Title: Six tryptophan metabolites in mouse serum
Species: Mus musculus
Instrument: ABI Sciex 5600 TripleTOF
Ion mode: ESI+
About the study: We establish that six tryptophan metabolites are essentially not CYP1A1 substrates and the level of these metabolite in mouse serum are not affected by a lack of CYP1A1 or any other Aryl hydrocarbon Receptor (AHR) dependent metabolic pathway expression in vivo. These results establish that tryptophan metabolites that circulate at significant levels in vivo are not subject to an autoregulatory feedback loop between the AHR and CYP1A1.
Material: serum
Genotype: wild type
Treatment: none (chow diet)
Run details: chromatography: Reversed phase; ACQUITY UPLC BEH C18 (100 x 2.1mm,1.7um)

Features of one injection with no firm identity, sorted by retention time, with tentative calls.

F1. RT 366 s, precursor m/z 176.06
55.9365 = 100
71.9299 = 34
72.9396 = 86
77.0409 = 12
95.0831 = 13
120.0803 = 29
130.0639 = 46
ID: Likely inorganic or metal-containing ion. A better scan would help confirm this. Confidence 0.78.

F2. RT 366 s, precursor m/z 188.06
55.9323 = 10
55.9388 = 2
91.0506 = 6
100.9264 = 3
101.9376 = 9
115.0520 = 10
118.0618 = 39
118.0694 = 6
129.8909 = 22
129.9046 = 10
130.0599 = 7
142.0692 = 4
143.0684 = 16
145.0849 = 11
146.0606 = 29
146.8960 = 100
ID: Likely inorganic or metal-containing ion. A better scan would help confirm this. Confidence 0.78.

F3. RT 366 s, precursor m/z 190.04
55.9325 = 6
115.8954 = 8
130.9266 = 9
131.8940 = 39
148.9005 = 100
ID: Likely inorganic or metal-containing ion. A better scan would help confirm this. Confidence 0.78.

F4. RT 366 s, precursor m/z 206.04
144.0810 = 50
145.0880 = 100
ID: Likely siloxane background ion. A better scan would help confirm this. Confidence 0.93.

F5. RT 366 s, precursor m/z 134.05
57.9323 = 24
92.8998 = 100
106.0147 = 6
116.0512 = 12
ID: Likely inorganic or metal-containing ion. A better scan would help confirm this. Confidence 0.78.

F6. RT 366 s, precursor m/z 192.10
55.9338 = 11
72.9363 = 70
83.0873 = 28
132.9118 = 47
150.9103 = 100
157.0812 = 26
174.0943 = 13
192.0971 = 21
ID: Likely inorganic or metal-containing ion. A better scan would help confirm this. Confidence 0.78. The spectrum may be mixed.

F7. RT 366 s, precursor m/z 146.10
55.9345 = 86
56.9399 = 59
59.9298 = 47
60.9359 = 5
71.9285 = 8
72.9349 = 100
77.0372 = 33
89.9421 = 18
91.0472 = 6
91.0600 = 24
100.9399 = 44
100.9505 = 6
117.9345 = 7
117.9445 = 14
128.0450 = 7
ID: Likely inorganic or metal-containing ion. Confidence 0.80.

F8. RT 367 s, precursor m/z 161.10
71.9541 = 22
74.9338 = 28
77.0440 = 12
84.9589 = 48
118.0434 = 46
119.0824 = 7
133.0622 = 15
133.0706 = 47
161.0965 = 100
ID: Likely inorganic or metal-containing ion. A better scan would help confirm this. Confidence 0.78.

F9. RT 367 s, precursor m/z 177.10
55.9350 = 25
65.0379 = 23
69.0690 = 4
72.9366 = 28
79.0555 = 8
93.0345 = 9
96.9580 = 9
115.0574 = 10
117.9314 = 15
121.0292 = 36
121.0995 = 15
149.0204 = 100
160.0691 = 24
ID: Likely inorganic or metal-containing ion. A better scan would help confirm this. Confidence 0.78.

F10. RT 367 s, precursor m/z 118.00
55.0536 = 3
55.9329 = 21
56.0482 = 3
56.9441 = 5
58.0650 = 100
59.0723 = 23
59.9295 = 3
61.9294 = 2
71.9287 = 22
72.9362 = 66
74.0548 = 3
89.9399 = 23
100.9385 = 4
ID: Likely inorganic or metal-containing ion. Confidence 0.80.

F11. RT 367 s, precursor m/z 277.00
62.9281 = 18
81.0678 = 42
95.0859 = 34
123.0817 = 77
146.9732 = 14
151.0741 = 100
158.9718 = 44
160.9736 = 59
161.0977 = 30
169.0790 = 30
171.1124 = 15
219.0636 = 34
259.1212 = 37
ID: Likely inorganic or metal-containing ion. A better scan would help confirm this. Confidence 0.78.

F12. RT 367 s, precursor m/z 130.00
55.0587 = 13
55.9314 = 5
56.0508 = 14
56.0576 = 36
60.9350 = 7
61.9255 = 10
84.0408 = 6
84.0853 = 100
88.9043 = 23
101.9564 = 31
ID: Likely inorganic or metal-containing ion. A better scan would help confirm this. Confidence 0.78.

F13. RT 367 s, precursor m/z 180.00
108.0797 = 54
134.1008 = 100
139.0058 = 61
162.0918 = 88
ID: Likely inorganic or metal-containing ion. A better scan would help confirm this. Confidence 0.78.

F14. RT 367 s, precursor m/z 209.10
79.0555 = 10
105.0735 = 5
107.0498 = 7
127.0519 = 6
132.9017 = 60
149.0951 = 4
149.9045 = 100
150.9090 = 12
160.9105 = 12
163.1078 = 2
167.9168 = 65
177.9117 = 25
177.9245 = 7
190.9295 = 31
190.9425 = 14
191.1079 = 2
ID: Likely inorganic or metal-containing ion. Confidence 0.80.

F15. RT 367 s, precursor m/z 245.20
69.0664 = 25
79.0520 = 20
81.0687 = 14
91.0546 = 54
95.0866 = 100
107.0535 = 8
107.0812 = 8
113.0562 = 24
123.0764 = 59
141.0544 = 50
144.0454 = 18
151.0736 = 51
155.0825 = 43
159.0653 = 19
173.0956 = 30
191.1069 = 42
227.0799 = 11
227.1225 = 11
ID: Likely inorganic or metal-containing ion. A better scan would help confirm this. Confidence 0.78.

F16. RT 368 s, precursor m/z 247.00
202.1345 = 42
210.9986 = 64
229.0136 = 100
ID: Likely inorganic or metal-containing ion. A better scan would help confirm this. Confidence 0.78.

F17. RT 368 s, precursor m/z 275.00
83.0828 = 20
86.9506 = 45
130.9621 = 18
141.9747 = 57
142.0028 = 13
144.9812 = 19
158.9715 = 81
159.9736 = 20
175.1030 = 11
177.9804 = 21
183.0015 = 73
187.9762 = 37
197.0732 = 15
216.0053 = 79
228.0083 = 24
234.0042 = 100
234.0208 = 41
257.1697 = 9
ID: Likely inorganic or metal-containing ion. A better scan would help confirm this. Confidence 0.78.

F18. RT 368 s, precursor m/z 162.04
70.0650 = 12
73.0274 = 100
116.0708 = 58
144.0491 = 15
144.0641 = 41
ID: Formula: undetermined. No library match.

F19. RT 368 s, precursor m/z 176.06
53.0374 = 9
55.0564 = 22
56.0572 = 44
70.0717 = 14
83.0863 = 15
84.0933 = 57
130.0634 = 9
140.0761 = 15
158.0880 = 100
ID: Likely inorganic or metal-containing ion. A better scan would help confirm this. Confidence 0.78.

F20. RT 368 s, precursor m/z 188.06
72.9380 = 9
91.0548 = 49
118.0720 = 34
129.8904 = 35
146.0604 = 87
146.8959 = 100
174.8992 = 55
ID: Likely inorganic or metal-containing ion. A better scan would help confirm this. Confidence 0.78.

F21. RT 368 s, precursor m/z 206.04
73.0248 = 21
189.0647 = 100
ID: Likely siloxane background ion. A better scan would help confirm this. Confidence 0.93.

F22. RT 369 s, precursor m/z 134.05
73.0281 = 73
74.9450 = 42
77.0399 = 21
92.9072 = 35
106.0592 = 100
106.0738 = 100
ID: Likely inorganic or metal-containing ion. A better scan would help confirm this. Confidence 0.78.

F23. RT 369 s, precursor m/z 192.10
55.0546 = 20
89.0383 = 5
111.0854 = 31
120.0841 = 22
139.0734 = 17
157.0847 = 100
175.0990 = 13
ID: Likely inorganic or metal-containing ion. A better scan would help confirm this. Confidence 0.78.

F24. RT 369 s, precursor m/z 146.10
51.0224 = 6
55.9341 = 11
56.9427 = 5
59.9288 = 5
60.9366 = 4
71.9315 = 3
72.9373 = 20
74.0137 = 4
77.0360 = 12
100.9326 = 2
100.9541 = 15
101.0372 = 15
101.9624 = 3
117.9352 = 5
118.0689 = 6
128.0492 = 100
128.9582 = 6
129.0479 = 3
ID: Likely inorganic or metal-containing ion. A better scan would help confirm this. Confidence 0.78.

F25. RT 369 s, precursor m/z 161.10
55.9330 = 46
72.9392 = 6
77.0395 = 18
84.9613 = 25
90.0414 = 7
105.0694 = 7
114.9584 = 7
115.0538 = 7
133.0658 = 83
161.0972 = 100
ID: Likely inorganic or metal-containing ion. A better scan would help confirm this. Confidence 0.78.
